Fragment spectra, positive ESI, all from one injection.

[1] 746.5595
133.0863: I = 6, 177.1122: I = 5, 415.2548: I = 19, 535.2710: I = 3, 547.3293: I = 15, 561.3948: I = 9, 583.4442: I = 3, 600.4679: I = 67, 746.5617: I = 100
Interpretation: Fragment formulas: 415.2548 C18H39O10+, 133.0863 C6H13O3+. Ion C37H80NO13+, likely [M+NH4]+ of C37H76O13; structure open. RT 98 s.

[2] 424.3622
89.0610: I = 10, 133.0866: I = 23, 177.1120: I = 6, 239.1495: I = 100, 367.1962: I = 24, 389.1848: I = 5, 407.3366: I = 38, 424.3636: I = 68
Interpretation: Assigned ions: 407.3366 C22H47O6+, 239.1495 C10H23O6+. [M+NH4]+ of C22H46O6; probably Laureth-5, CCCCCCCCCCCCOCCOCCOCCOCCOCCO or a near isomer. RT 99 s.
Structure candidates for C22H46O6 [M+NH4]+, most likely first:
- Laureth-5, CCCCCCCCCCCCOCCOCCOCCOCCOCCO: 0.77
- CCCCCCCCCCC(C)OCCOCCOCCOCCOCCO: 0.04
- other: 0.19

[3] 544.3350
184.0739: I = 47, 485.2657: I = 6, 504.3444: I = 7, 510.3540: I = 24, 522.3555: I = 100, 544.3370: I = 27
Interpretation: Ion formula C26H52NNaO7P+; adduct and structure open. Some main peaks are unassigned, so the spectrum may be mixed. RT 100 s.

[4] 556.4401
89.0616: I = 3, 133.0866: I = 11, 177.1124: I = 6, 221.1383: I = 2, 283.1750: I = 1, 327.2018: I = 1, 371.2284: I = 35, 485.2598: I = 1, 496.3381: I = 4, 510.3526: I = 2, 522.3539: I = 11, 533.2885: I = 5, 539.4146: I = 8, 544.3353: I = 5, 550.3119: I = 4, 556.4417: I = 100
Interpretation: Fragment formulas: 539.4146 C28H59O9+, 371.2284 C16H35O9+, 177.1124 C8H17O4+, 133.0866 C6H13O3+. Tentatively Octaethylene glycol monododecyl ether, CCCCCCCCCCCCOCCOCCOCCOCCOCCOCCOCCOCCO or a related isomer (C28H58O9, [M+NH4]+). RT 100 s.
Structure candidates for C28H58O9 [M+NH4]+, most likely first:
- Octaethylene glycol monododecyl ether, CCCCCCCCCCCCOCCOCCOCCOCCOCCOCCOCCOCCO: 0.58
- CCCCCCCCCCC(C)OCCOCCOCCOCCOCCOCCOCCOCCO (in silico): 0.04
- other: 0.38

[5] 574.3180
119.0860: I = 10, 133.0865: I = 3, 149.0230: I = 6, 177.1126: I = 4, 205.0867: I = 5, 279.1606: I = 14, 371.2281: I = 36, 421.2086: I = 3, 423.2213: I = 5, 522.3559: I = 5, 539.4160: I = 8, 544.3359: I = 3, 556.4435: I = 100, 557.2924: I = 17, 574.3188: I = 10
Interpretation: Precursor loses NH3 to 557.2924. By mass alone: 119.0860 C9H11+. RT 101 s.

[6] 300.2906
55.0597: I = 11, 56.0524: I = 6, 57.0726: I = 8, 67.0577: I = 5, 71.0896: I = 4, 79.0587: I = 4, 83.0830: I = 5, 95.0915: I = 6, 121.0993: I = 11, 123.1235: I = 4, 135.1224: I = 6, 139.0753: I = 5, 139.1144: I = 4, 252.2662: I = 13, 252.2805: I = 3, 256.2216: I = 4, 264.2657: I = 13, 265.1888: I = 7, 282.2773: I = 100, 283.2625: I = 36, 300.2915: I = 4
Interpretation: Ion formula C18H38NO2+; adduct and structure open. RT 104 s.

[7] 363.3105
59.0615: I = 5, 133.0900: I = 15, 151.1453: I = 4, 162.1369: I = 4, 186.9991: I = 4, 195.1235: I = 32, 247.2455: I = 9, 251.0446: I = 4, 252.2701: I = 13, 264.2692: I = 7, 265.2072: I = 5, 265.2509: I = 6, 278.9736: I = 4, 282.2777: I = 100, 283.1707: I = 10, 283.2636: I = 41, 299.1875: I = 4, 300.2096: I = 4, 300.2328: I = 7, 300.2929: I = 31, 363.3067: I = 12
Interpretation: Ion formula C20H43O5+; adduct and structure open. This scan alone may not settle the call. RT 104 s.

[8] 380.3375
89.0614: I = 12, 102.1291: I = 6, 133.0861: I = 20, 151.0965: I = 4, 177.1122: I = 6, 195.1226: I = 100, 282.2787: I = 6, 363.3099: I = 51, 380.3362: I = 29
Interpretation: Peaks explained: 363.3099 C20H43O5+, 282.2787 C18H36NO+, 195.1226 C8H19O5+. [M+NH4]+ of C20H42O5; probably 3,6,9,12-Tetraoxatetracosan-1-ol, CCCCCCCCCCCCOCCOCCOCCOCCO or a near isomer. RT 104 s.
Structure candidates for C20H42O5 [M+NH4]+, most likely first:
- 3,6,9,12-Tetraoxatetracosan-1-ol, CCCCCCCCCCCCOCCOCCOCCOCCO: 0.79
- 2-[2-[2-[2-(3-methylundecoxy)ethoxy]ethoxy]ethoxy]ethanol, CCCCCCCCC(C)CCOCCOCCOCCOCCO: 0.04
- other: 0.17

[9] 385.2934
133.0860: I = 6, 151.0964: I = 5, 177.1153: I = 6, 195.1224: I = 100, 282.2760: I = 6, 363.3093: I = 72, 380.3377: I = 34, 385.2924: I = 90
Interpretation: Fragment formulas: 195.1224 C8H19O5+, 151.0964 C6H15O4+. [M+Na]+ of C20H42O5; probably 3,6,9,12-Tetraoxatetracosan-1-ol, CCCCCCCCCCCCOCCOCCOCCOCCO or a near isomer. RT 104 s.

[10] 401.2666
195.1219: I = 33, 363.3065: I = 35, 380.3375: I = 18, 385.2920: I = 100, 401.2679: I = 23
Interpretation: Ion formula probably C20H42KO5+. This ion alone may not settle the call. Some main peaks are unassigned, so the spectrum may be mixed. RT 105 s.

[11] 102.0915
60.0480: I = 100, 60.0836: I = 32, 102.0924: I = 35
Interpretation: Ion formula probably C5H12NO+. Some main peaks are unassigned, so the spectrum may be mixed. RT 107 s.

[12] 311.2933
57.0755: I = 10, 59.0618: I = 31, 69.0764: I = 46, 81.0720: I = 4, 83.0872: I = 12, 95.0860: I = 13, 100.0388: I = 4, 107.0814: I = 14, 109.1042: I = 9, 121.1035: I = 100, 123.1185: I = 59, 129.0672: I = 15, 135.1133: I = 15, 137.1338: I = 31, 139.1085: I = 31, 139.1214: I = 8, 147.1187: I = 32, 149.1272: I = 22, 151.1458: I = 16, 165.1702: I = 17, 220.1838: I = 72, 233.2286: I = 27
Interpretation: Fragments: 233.2286 C17H29+, 137.1338 C10H17+. Ion formula probably C20H39O2+. Some main peaks are unassigned, so the spectrum may be mixed. RT 107 s.

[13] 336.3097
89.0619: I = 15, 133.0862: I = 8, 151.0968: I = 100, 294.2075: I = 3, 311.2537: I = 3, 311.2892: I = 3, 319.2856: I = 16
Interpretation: Tentatively Triethylene Glycol Monododecyl Ether, CCCCCCCCCCCCOCCOCCOCCO or a related isomer (C18H38O4, [M+NH4]+). Likely class: Organooxygen compounds. This scan alone may not settle the call. RT 107 s.
Structure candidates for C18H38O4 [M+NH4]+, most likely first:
- Triethylene Glycol Monododecyl Ether, CCCCCCCCCCCCOCCOCCOCCO: 0.67
- 2-[2-[2-(10-methylundecoxy)ethoxy]ethoxy]ethanol, CC(C)CCCCCCCCCOCCOCCOCCO: 0.05
- 2-[2-[2-(3-methylundecoxy)ethoxy]ethoxy]ethanol, CCCCCCCCC(C)CCOCCOCCOCCO: 0.04
- 2-[2-[2-(9-methylundecoxy)ethoxy]ethoxy]ethanol, CCC(C)CCCCCCCCOCCOCCOCCO: 0.04
- 2-[2-[2-(5-methylundecoxy)ethoxy]ethoxy]ethanol, CCCCCCC(C)CCCCOCCOCCOCCO: 0.03
- other: 0.17

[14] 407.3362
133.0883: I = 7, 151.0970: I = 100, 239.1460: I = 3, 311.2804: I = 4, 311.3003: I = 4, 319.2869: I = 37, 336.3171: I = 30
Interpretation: Ion C22H47O6+, likely [M+H]+ of C22H46O6; structure open. This scan alone may not settle the call. RT 107 s.
Structure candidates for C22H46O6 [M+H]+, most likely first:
- Laureth-5, CCCCCCCCCCCCOCCOCCOCCOCCOCCO: 0.30
- other: 0.70

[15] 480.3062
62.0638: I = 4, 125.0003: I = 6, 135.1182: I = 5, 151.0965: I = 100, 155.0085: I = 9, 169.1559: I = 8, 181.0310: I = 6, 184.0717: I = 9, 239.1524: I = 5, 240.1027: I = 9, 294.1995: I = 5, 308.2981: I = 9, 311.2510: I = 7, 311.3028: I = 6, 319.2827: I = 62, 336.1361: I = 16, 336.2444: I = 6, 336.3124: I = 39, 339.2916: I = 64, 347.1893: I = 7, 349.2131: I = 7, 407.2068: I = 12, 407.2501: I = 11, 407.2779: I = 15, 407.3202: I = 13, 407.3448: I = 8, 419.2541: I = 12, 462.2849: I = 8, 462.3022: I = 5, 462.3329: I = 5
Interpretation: Main product ions: 419.2541 C21H40O6P+, 349.2131 C17H34O5P+, 339.2916 C21H39O3+, 319.2827 C18H39O4+, 151.0965 C6H15O4+, 125.0003 C2H6O4P+. Ion formula probably C23H47NO7P+. Likely class: Glycerophospholipids. RT 107 s.

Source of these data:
Organism or sample type: Mus musculus
Time: 1 year old
Sex: male
Method: QTOF positive mode
Material: retinal tissue
Title: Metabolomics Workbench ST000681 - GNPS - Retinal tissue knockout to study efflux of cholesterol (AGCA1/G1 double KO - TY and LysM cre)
